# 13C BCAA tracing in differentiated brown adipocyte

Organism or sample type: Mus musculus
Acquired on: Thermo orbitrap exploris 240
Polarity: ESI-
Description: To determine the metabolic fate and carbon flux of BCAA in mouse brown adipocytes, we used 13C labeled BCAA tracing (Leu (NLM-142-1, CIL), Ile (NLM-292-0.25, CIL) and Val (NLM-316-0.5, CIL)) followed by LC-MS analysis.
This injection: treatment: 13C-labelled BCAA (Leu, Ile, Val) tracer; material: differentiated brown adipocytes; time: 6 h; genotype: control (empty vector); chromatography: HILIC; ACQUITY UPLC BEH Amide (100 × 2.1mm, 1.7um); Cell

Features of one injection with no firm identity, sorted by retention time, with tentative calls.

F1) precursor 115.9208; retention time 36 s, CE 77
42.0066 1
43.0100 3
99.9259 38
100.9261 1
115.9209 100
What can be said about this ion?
Likely inorganic or metal-containing ion. (p = 0.65)

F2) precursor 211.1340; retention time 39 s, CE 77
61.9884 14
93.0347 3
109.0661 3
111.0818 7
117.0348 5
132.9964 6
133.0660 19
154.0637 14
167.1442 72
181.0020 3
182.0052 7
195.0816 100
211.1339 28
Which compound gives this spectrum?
The ion is C12H19O3-. The spectrum may be mixed.

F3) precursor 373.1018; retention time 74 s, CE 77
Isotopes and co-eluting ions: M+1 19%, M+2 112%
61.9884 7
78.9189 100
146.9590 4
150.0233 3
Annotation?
Ion formula probably C17H26BrO4-. (p = 0.71).
Annotated peaks: 78.9189 = Br-

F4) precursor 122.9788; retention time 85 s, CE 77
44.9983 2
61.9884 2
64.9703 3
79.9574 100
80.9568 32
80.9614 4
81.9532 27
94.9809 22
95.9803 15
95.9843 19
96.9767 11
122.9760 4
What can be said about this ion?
Likely inorganic or metal-containing ion. (p = 0.80)

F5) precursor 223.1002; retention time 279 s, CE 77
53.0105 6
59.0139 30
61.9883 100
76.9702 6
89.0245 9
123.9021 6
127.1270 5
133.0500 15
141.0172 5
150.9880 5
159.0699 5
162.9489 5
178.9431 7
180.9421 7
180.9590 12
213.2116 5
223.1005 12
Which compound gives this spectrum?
Fragments with one fitting formula: 89.0245 C3H5O3-, 59.0139 C2H3O2-. The spectrum may be mixed.

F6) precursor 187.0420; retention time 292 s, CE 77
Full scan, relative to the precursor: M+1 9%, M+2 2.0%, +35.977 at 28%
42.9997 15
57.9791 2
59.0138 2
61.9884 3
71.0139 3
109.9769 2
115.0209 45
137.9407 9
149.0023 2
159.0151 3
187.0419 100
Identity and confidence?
Fragments with one fitting formula: 71.0139 C3H3O2-, 59.0138 C2H3O2-.

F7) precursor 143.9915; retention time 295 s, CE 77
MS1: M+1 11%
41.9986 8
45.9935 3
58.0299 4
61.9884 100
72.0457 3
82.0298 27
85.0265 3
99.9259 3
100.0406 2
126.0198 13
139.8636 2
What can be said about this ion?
Unassigned.

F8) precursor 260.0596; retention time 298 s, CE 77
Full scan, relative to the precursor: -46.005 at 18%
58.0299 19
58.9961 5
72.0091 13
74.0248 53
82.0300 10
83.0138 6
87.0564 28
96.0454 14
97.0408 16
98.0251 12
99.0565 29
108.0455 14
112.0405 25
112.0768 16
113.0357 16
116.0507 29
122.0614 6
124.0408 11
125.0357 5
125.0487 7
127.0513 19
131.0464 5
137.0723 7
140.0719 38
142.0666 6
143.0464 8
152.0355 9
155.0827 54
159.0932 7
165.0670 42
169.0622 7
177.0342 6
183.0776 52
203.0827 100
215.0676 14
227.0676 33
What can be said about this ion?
Formula candidates: C12H11N3O2P- (84% of fragment height). Fragments with one fitting formula: 159.0932 C10H11N2-, 142.0666 C10H8N-, 140.0719 C7H10NO2-, 124.0408 C6H6NO2-, 122.0614 C7H8NO-, 116.0507 C8H6N-, 112.0768 C6H10NO-, 112.0405 C5H6NO2-, 108.0455 C6H6NO-, 98.0251 C4H4NO2-, 96.0454 C5H6NO-, 83.0138 C4H3O2-, 82.0300 C4H4NO-, 74.0248 C2H4NO2-, 72.0091 C2H2NO2-, 58.0299 C2H4NO-.

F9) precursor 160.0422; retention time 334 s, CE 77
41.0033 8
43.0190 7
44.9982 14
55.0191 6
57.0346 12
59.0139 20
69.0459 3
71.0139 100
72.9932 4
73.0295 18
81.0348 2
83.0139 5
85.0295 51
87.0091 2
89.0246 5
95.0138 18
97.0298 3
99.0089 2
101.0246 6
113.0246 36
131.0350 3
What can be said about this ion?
Fragments with one fitting formula: 85.0295 C4H5O2-, 73.0295 C3H5O2-, 71.0139 C3H3O2-, 59.0139 C2H3O2-, 57.0346 C3H5O-, 55.0191 C3H3O-, 43.0190 C2H3O-, 41.0033 C2HO-. The spectrum may be mixed.

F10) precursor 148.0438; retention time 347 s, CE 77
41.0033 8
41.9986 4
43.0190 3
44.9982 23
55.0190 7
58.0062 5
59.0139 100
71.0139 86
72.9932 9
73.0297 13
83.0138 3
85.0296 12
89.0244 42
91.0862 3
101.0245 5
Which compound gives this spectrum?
Fragments with one fitting formula: 85.0296 C4H5O2-, 73.0297 C3H5O2-, 71.0139 C3H3O2-, 59.0139 C2H3O2-, 55.0190 C3H3O-, 41.0033 C2HO-. The spectrum may be mixed.

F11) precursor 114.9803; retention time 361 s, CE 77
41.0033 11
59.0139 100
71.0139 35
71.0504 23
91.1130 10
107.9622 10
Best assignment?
Unknown.

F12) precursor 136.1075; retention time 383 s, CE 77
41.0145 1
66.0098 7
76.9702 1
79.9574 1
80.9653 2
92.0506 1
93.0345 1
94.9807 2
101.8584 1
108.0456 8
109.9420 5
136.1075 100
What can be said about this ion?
Unknown.

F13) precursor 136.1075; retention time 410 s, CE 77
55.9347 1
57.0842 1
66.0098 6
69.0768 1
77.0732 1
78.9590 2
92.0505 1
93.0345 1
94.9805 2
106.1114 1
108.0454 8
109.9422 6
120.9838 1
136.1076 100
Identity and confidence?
No confident match or formula.

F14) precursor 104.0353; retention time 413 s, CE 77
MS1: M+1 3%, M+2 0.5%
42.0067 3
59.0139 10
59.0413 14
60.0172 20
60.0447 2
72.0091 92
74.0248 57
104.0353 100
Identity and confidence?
Likely SERINE, NC(CO)C(=O)O (C3H7NO3, [M-H]-). Class: Carboxylic acids and derivatives. (p = 0.88).
Annotated peaks: 59.0139 = C2H3O2- acetate or sugar cross-ring ion; 72.0091 = C2H2NO2- (loss of CH4O); 74.0248 = C2H4NO2- glycinate; 104.0353 = C3H6NO3- precursor
Chance of each structure for C3H7NO3 [M-H]-: SERINE, NC(CO)C(=O)O: 88%; none of these: 12%

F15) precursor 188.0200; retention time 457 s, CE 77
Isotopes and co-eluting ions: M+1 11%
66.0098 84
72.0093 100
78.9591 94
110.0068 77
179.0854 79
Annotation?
The ion is C6H6NO6-. This scan alone may not settle the call. Much of the strong signal is not assigned to this ion.

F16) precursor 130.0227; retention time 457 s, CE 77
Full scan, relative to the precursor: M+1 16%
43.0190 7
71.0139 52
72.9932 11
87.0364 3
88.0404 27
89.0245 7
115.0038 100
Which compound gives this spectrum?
Ion C5H5O4-, likely [M-H]- of C5H6O4; structure open. The selected precursor is its M+1 isotope peak. (p = 0.92)

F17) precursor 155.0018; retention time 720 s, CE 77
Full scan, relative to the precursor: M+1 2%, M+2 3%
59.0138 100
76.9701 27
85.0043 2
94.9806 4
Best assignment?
Ion formula probably C3H7O5S-. The call may need more than this one scan. (p = 0.84).
Annotated peaks: 59.0138 = C2H3O2- (loss of CH4O3S); 76.9701 = CHO2S- (loss of C2H6O3)
Chance of each structure for C3H8O5S [M-H]-: LLQ, O=S(=O)(O)CC(O)CO: 45%; 2,2-dihydroxypropane-1-sulfonic acid, CC(O)(O)CS(=O)(=O)O: 3%; none of these: 52%
